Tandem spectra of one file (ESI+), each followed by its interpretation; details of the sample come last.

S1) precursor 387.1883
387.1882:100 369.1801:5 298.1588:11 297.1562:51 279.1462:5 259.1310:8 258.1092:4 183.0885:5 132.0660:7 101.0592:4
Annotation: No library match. No formula scored well. Low-mass fragments fit 132.0660 C5H10NO3+. Retention 148 s.

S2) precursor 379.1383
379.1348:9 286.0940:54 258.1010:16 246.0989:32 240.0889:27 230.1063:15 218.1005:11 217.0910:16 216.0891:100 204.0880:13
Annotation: Likely formula C15H18N6O6 ([M+H]+, ion C15H19N6O6+). Estimated probability 0.89. Retention 149 s.
Annotated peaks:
- 216.0891 C10H10N5O+
- 286.0940 C13H12N5O3+
- 379.1348 precursor
Structure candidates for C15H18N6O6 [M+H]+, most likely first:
- COC(=O)NC(C(=O)O)C(O)Cc1c(C)nc2n(C)c3nc[nH]c3c(=O)n12 (in silico), p=22%
- something else, p=78%

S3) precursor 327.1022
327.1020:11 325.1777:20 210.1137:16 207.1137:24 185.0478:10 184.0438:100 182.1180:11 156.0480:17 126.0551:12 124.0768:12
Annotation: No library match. Candidate ion formulas, none certain: C14H19N2O5S+, score 0.23. Low-mass fragments fit 124.0768 C7H10NO+. Retention 151 s.

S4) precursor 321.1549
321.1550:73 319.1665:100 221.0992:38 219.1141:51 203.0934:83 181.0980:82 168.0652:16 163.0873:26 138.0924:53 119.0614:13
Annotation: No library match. No formula scored well. Low-mass fragments fit 138.0924 C8H12NO+. Retention 155 s.

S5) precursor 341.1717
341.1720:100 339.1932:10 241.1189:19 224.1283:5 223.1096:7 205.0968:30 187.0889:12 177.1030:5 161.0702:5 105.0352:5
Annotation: Likely formula C16H24N2O6 ([M+H]+, ion C16H25N2O6+). Estimated probability 0.83. Retention 157 s.
Annotated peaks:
- 161.0702 C9H9N2O+
- 177.1030 C10H13N2O+
- 205.0968 C11H13N2O2+
- 223.1096 C11H15N2O3+
- 224.1283 C12H18NO3+
- 241.1189 C11H17N2O4+
- 341.1720 precursor

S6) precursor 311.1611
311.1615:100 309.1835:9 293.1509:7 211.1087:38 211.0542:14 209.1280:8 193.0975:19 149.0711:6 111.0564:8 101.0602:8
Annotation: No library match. No formula scored well. Losses from the precursor: H2O to 293.1509. Low-mass fragments fit 111.0564 C5H7N2O+. Retention 158 s.

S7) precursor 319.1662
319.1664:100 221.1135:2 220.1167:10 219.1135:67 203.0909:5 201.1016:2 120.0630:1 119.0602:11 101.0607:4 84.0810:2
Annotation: Likely formula C17H22N2O4 ([M+H]+, ion C17H23N2O4+). This scan alone may not settle the call. Estimated probability 0.70. Retention 160 s.
Annotated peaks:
- 101.0607 C5H9O2+
- 119.0602 C7H7N2+
- 219.1135 C12H15N2O2+
- 319.1664 precursor

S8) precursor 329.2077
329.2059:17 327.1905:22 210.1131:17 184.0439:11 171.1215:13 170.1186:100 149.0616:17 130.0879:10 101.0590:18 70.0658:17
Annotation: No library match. Candidate ion formulas, none certain: C16H29N2O5+, score 0.25. Low-mass fragments fit 130.0879 C6H12NO2+, 70.0658 C4H8N+. Commonly read as 70.0658 (proline immonium), though other structures fit. Retention 160 s.

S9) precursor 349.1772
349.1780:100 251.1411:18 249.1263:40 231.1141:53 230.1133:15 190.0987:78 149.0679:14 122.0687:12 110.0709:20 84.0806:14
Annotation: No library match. No formula scored well. Low-mass fragments fit 84.0806 C5H10N+. Commonly read as 84.0806 (lysine or pipecolate immonium), though other structures fit. Retention 161 s.

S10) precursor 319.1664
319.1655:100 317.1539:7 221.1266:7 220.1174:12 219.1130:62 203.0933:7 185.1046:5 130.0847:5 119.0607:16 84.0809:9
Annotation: Best ion formula, uncertain: C17H23N2O4+. Estimated probability 0.55. Retention 161 s.
Annotated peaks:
- 84.0809 C5H10N+
- 119.0607 C7H7N2+
- 219.1130 C12H15N2O2+
- 319.1655 precursor

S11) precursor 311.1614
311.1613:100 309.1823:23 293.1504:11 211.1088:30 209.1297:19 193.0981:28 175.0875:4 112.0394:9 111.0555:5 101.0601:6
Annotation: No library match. No formula scored well. Losses from the precursor: H2O to 293.1504. Low-mass fragments fit 112.0394 C5H6NO2+, 111.0555 C5H7N2O+. Retention 163 s.

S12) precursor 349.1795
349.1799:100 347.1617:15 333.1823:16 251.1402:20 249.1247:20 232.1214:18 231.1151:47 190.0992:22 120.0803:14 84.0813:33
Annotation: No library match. No formula scored well. Low-mass fragments fit 84.0813 C5H10N+. Commonly read as 84.0813 (lysine or pipecolate immonium), though other structures fit. Retention 164 s.

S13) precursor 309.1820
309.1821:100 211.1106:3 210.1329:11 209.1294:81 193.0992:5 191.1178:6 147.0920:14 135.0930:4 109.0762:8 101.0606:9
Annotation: Best ion formula, uncertain: C16H25N2O4+. Estimated probability 0.64. Retention 166 s.
Annotated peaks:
- 101.0606 C5H9O2+
- 109.0762 C6H9N2+
- 135.0930 C8H11N2+
- 147.0920 C9H11N2+
- 191.1178 C11H15N2O+
- 209.1294 C11H17N2O2+
- 211.1106 C15H15O+
- 309.1821 precursor

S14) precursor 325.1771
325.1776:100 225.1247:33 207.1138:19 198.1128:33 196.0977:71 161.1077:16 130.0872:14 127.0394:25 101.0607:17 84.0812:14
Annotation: Best ion formula, uncertain: C16H25N2O5+. Estimated probability 0.51. Retention 167 s.
Annotated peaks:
- 84.0812 C5H10N+
- 101.0607 C5H9O2+
- 127.0394 C6H7O3+
- 130.0872 C6H12NO2+
- 161.1077 C10H13N2+
- 196.0977 C10H14NO3+
- 198.1128 C10H16NO3+
- 207.1138 C11H15N2O2+
- 225.1247 C11H17N2O3+
- 325.1776 precursor

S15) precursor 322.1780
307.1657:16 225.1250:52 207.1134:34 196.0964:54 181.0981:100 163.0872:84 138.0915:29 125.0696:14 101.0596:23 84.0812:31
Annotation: Likely formula C16H23N3O4 ([M+H]+, ion C16H24N3O4+). This scan alone may not settle the call. Estimated probability 0.74. Retention 169 s.
Annotated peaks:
- 84.0812 C5H10N+
- 101.0596 C5H9O2+
- 138.0915 C8H12NO+
- 163.0872 C9H11N2O+
- 181.0981 C9H13N2O2+
- 196.0964 C10H14NO3+
- 207.1134 C11H15N2O2+
- 225.1250 C11H17N2O3+

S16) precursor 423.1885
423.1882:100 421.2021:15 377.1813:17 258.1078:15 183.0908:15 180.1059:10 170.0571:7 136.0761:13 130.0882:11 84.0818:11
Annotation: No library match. No formula scored well. Losses from the precursor: CH2O2 to 377.1813. Low-mass fragments fit 84.0818 C5H10N+. Commonly read as 84.0818 (lysine or pipecolate immonium), though other structures fit. Retention 171 s.

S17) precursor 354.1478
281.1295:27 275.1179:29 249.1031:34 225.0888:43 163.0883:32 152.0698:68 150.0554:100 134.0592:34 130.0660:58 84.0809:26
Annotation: Best ion formula, uncertain: C19H20N3O4+. Estimated probability 0.53. Retention 172 s.
Annotated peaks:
- 84.0809 C5H10N+
- 130.0660 C9H8N+
- 134.0592 C8H8NO+
- 150.0554 C8H8NO2+
- 152.0698 C8H10NO2+
- 163.0883 C9H11N2O+
- 225.0888 C10H13N2O4+
- 249.1031 C16H13N2O+
- 275.1179 C18H15N2O+
- 281.1295 C17H17N2O2+
Structure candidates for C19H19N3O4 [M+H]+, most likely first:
- Cc1ncc(CO)c(C2NC(C(=O)O)Cc3c2[nH]c2ccccc32)c1O, p=50%
- something else, p=50%

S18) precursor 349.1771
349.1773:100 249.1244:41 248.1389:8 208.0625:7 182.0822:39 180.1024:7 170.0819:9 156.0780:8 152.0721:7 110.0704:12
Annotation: Best ion formula, uncertain: C18H25N2O5+. This scan alone may not settle the call. Estimated probability 0.70. Retention 175 s.
Annotated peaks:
- 152.0721 C8H10NO2+
- 170.0819 C8H12NO3+
- 182.0822 C9H12NO3+
- 208.0625 C10H10NO4+
- 249.1244 C13H17N2O3+
- 349.1773 precursor

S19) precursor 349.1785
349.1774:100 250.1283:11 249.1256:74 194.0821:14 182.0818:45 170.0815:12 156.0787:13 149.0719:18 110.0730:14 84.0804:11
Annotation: Best ion formula, uncertain: C18H25N2O5+. This scan alone may not settle the call. Estimated probability 0.61. Retention 176 s.
Annotated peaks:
- 84.0804 C5H10N+
- 149.0719 C8H9N2O+
- 170.0815 C8H12NO3+
- 182.0818 C9H12NO3+
- 194.0821 C10H12NO3+
- 249.1256 C13H17N2O3+
- 349.1774 precursor

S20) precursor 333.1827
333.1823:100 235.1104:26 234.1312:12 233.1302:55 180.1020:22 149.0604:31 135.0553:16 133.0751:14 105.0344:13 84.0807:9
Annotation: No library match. No formula scored well. Low-mass fragments fit 84.0807 C5H10N+. Commonly read as 84.0807 (lysine or pipecolate immonium), though other structures fit. Retention 177 s.

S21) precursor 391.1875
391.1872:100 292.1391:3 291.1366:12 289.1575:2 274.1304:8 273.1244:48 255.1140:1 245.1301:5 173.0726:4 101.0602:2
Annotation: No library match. Candidate ion formulas, none certain: C20H27N2O6+, score 0.77. If right, neutral C20H26N2O6, [M+H]+. If C20H27N2O6+: peaks explained: 291.1366 C15H19N2O4+, 273.1244 C15H17N2O3+, 245.1301 C14H17N2O2+, 173.0726 C10H9N2O+. Losses from the precursor: C6H10O4 to 245.1301. Retention 179 s.

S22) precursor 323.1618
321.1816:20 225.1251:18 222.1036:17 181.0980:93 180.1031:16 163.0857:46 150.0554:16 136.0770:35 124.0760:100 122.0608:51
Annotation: The ion is C16H23N2O5+. This scan alone may not settle the call. Estimated probability 0.96. Retention 180 s.
Annotated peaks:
- 122.0608 C7H8NO+
- 124.0760 C7H10NO+
- 136.0770 C8H10NO+
- 150.0554 C8H8NO2+
- 163.0857 C9H11N2O+
- 181.0980 C9H13N2O2+
- 225.1251 C11H17N2O3+

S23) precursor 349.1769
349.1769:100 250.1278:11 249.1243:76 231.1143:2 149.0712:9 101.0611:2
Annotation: Likely formula C18H24N2O5 ([M+H]+, ion C18H25N2O5+). This scan alone may not settle the call. Estimated probability 0.73. Retention 181 s.
Annotated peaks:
- 149.0712 C8H9N2O+
- 249.1243 C13H17N2O3+
- 349.1769 precursor

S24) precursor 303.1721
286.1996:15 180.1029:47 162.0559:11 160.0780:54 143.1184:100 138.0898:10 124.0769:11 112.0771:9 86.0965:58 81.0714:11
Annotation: Best ion formula, uncertain: C17H23N2O3+. Estimated probability 0.52. Retention 184 s.
Annotated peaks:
- 86.0965 C5H12N+
- 112.0771 C6H10NO+
- 124.0769 C7H10NO+
- 143.1184 C7H15N2O+
- 162.0559 C9H8NO2+

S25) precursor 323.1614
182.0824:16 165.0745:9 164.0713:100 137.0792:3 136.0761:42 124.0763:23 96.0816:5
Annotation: Best ion formula, uncertain: C16H23N2O5+. Estimated probability 0.51. Retention 194 s.
Annotated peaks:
- 96.0816 C6H10N+
- 124.0763 C7H10NO+
- 136.0761 C8H10NO+
- 164.0713 C9H10NO2+
- 182.0824 C9H12NO3+

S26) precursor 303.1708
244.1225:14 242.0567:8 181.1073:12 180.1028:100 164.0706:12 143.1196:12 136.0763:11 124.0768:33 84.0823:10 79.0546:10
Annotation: Best ion formula, uncertain: C17H23N2O3+. This scan alone may not settle the call. Estimated probability 0.79. Retention 195 s.
Annotated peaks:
- 79.0546 C6H7+
- 124.0768 C7H10NO+
- 136.0763 C8H10NO+
- 164.0706 C9H10NO2+

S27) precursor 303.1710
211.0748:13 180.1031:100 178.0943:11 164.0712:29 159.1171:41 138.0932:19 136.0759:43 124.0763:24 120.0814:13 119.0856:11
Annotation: Best ion formula, uncertain: C17H23N2O3+. This scan alone may not settle the call. Estimated probability 0.84. Retention 198 s.
Annotated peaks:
- 119.0856 C9H11+
- 120.0814 C8H10N+
- 124.0763 C7H10NO+
- 136.0759 C8H10NO+
- 159.1171 C12H15+
- 164.0712 C9H10NO2+
- 211.0748 C14H11O2+

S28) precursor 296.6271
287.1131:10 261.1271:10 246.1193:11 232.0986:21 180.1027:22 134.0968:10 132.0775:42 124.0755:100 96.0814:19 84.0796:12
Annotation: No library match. No formula scored well. Low-mass fragments fit 96.0814 C6H10N+. Retention 203 s.

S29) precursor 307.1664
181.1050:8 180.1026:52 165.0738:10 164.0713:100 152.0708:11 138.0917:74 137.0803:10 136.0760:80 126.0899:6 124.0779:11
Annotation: The ion is C16H23N2O4+. This scan alone may not settle the call. Estimated probability 0.94. Retention 204 s.
Annotated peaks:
- 136.0760 C8H10NO+
- 138.0917 C8H12NO+
- 152.0708 C8H10NO2+
- 164.0713 C9H10NO2+

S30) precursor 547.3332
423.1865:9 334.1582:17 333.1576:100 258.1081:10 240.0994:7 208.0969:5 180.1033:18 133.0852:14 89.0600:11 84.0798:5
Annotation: The ion is C24H51O13+. This scan alone may not settle the call. Retention 205 s.

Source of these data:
Source: Homo sapiens
Mass spectrometer: maXis
Preparation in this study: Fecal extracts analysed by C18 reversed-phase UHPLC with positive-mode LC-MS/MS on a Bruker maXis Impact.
Time: post supplementation
Material: feces
Method: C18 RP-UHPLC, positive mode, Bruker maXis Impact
Treatment: ketone supplementation with ketogenic diet
Title: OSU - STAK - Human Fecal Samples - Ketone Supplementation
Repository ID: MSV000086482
